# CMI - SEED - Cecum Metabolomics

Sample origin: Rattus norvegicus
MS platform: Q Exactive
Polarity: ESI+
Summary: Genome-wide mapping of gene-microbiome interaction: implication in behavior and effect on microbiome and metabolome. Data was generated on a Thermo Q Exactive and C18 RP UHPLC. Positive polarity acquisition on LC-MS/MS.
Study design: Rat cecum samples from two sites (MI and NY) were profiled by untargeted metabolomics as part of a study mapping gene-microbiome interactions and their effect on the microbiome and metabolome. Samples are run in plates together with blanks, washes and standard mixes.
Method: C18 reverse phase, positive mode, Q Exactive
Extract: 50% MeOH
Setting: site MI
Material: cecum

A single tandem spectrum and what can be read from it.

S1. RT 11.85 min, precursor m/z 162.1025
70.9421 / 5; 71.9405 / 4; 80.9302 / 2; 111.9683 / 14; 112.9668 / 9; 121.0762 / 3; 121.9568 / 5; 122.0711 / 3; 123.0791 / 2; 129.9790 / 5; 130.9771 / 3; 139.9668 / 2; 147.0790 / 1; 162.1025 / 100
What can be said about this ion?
The ion is C9H12N3+. A better scan would help confirm this.
